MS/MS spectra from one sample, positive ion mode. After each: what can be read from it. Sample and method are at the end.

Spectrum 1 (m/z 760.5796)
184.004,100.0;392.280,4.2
Tentative composition C42H83NO8P+. This scan alone may not settle the call. Elutes at 66.7 min.

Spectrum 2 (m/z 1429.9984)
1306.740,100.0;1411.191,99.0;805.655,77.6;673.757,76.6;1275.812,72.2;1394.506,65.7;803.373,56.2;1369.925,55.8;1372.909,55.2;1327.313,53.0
Tentative composition C79H147O17P2+. Another ion of the same compound would help confirm this. Some main peaks are unassigned, so the spectrum may be mixed. Elutes at 66.7 min.

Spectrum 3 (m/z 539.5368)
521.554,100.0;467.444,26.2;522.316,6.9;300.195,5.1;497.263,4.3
Tentative composition C35H71O3+. Another ion of the same compound would help confirm this. Some main peaks are unassigned, so the spectrum may be mixed. Elutes at 66.8 min.

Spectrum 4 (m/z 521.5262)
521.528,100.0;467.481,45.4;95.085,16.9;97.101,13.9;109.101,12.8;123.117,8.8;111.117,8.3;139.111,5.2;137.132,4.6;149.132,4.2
Reads as inorganic or metal-containing ion. This scan alone may not settle the call. Elutes at 66.8 min.

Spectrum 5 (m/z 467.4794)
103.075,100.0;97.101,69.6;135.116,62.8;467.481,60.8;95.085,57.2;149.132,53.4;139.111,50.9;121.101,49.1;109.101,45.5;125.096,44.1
C31H63O2+; most likely C31H62O2 as [M+H]+. No structure assigned. Class: Fatty Acyls. Elutes at 66.8 min.
Assigned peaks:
  467.481 precursor
  149.132 C11H17+
  139.111 C9H15O+
  135.116 C10H15+
  125.096 C8H13O+
  121.101 C9H13+
  109.101 C8H13+
  103.075 C5H11O2+
  97.101 C7H13+
  95.085 C7H11+
Candidates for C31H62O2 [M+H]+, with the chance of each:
  Methyl triacontanoate, CCCCCCCCCCCCCCCCCCCCCCCCCCCCCC(=O)OC (12%)
  other (88%)

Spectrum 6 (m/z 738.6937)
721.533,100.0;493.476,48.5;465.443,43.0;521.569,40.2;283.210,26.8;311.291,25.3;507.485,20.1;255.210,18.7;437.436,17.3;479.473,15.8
Tentative composition C46H92NO5+. Some main peaks are unassigned, so the spectrum may be mixed. Elutes at 66.8 min.

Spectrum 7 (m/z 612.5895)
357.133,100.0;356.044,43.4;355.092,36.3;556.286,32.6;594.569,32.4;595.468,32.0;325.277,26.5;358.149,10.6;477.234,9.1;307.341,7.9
Tentative composition C38H78NO4+. Some main peaks are unassigned, so the spectrum may be mixed. Elutes at 66.8 min.

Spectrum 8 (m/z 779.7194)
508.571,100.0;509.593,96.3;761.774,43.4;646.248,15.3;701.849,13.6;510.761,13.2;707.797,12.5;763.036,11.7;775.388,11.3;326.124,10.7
Tentative composition C48H95N2O5+. Another ion of the same compound would help confirm this. Elutes at 66.9 min.

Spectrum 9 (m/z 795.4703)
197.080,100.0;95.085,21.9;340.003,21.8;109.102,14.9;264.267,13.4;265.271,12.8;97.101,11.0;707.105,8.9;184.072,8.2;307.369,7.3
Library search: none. No formula scored well. Low-mass fragments fit 109.102 C8H13+, 97.101 C7H13+, 95.085 C7H11+. Elutes at 66.9 min.

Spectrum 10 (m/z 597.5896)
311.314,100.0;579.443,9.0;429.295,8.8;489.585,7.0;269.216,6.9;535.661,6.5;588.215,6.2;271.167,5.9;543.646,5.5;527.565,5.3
Tentative composition C37H77N2O3+. This scan alone may not settle the call. Some main peaks are unassigned, so the spectrum may be mixed. Elutes at 66.9 min.

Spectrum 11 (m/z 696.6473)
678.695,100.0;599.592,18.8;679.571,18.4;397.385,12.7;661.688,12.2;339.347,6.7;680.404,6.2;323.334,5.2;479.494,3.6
Tentative composition C43H86NO5+. Some main peaks are unassigned, so the spectrum may be mixed. Elutes at 67.0 min.

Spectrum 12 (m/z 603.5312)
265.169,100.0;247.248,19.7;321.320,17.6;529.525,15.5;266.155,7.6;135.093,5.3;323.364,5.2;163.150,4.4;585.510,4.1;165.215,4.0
Ion formula C39H71O4+; adduct and structure open. This scan alone may not settle the call. Elutes at 67.1 min.

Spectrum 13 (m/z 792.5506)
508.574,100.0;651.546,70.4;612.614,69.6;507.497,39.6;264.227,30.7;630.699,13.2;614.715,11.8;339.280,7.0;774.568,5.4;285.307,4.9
Ion formula C45H79NO8P+; adduct and structure open. This scan alone may not settle the call. Elutes at 67.1 min.

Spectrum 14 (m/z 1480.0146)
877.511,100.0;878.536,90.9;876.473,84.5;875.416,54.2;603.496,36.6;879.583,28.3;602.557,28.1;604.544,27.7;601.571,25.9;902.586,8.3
Tentative composition C81H150NaO17P2+. This scan alone may not settle the call. Some main peaks are unassigned, so the spectrum may be mixed. Elutes at 67.3 min.

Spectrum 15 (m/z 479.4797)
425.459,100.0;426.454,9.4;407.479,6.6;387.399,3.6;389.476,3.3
Tentative composition C32H63O2+. This scan alone may not settle the call. Some main peaks are unassigned, so the spectrum may be mixed. Elutes at 67.3 min.

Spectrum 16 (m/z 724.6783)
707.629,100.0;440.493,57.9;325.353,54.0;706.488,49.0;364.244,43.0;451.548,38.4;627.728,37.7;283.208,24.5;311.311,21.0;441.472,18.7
Tentative composition C45H90NO5+. This scan alone may not settle the call. Some main peaks are unassigned, so the spectrum may be mixed. Elutes at 67.3 min.

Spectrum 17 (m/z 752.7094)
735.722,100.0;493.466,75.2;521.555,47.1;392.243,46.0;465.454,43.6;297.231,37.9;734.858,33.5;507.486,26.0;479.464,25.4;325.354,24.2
Tentative composition C47H94NO5+. Elutes at 67.4 min.

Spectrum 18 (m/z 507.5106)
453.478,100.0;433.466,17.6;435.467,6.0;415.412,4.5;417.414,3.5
Tentative composition C34H67O2+. This scan alone may not settle the call. Elutes at 67.4 min.

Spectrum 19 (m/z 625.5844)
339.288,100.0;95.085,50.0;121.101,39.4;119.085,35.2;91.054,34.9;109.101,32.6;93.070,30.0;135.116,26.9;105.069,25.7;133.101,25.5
Tentative composition C38H77N2O4+. This scan alone may not settle the call. Elutes at 67.4 min.
Assigned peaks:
  339.288 C21H39O3+
  135.116 C10H15+
  133.101 C10H13+
  121.101 C9H13+
  119.085 C9H11+
  109.101 C8H13+
  105.069 C8H9+
  95.085 C7H11+
  93.070 C7H9+
  91.054 C7H7+

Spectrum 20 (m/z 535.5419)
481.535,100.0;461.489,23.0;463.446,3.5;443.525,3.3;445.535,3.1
Tentative composition C36H71O2+. Another ion of the same compound would help confirm this. Elutes at 67.5 min.
Assigned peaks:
  481.535 C33H69O+

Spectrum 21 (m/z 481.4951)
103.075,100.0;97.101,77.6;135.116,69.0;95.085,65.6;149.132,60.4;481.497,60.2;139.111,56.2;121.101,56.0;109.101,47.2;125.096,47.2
Tentatively Methyl hentriacontanoate, CCCCCCCCCCCCCCCCCCCCCCCCCCCCCCC(=O)OC or a related isomer (C32H64O2, [M+H]+). Class: Fatty Acyls. Elutes at 67.5 min.
Assigned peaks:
  481.497 precursor
  149.132 C11H17+
  139.111 C9H15O+
  135.116 C10H15+
  125.096 C8H13O+
  121.101 C9H13+
  109.101 C8H13+
  103.075 C5H11O2+
  97.101 C7H13+
  95.085 C7H11+
Candidates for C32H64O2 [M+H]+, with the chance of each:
  Methyl hentriacontanoate, CCCCCCCCCCCCCCCCCCCCCCCCCCCCCCC(=O)OC (21%)
  ethyl triacontanoate, CCCCCCCCCCCCCCCCCCCCCCCCCCCCCC(=O)OCC (5%)
  hexyl hexacosanoate, CCCCCCCCCCCCCCCCCCCCCCCCCC(=O)OCCCCCC (4%)
  other (70%)

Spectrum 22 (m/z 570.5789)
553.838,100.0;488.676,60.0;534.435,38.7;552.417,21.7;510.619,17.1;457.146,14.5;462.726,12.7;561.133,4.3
Reads as inorganic or metal-containing ion. Elutes at 67.6 min.

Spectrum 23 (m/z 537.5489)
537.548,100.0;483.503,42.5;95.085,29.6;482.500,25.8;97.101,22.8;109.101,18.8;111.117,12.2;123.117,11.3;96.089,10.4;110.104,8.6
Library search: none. No formula scored well. Low-mass fragments fit 123.117 C9H15+, 111.117 C8H15+, 109.101 C8H13+, 97.101 C7H13+, 95.085 C7H11+. Elutes at 67.6 min.

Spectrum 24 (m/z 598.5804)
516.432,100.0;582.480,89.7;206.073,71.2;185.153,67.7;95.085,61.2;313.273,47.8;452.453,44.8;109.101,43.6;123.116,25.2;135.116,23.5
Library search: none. No formula scored well. Low-mass fragments fit 135.116 C10H15+, 123.116 C9H15+, 109.101 C8H13+, 95.085 C7H11+. Elutes at 67.7 min.

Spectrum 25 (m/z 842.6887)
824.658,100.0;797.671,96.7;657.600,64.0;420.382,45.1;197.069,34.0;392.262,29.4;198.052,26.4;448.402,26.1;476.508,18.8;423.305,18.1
Tentative composition C49H95NO7P+. The selected precursor is its M+2 isotope peak. Elutes at 67.7 min.

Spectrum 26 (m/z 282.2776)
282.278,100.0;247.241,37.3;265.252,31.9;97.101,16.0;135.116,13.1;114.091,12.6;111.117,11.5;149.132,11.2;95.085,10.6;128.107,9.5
Tentatively the lipid FA 18:1 amide (C18H35NO, [M+H]+). Elutes at 67.7 min.
Assigned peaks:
  282.278 precursor
  265.252 C18H33O+
  247.241 C18H31+
  149.132 C11H17+
  135.116 C10H15+
  128.107 C7H14NO+
  114.091 C6H12NO+
  111.117 C8H15+
  97.101 C7H13+
  95.085 C7H11+

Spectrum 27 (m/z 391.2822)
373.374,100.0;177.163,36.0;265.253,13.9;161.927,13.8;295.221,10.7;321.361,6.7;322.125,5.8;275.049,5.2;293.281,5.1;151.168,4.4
Tentative composition C24H39O4+. Elutes at 67.7 min.

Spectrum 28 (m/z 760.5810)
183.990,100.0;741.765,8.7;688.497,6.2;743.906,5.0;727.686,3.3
Ion formula C42H83NO8P+; adduct and structure open. This scan alone may not settle the call. Elutes at 67.7 min.

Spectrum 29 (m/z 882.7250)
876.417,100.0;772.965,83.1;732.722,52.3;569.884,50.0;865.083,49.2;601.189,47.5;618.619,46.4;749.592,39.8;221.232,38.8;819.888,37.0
Tentative composition C59H96NO4+. This scan alone may not settle the call. Elutes at 67.8 min.

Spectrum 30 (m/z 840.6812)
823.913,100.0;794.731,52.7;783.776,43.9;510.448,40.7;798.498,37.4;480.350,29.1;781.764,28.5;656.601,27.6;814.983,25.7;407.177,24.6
Tentative composition C49H95NO7P+. Elutes at 67.8 min.

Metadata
Sample origin: Mus musculus
Acquired on: LTQ Orbitrap Velos
Sample: treatment: West Nile virus E218A mutant; method: LC-MS/MS lipidomics, positive mode, C18 150 mm; strain: C57BL/6J; time: 1 days; material: brain cortex; extract: MPLEx chloroform/methanol, lipid phase
Project: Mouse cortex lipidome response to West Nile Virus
Keywords: omics, lipidomics, WNV
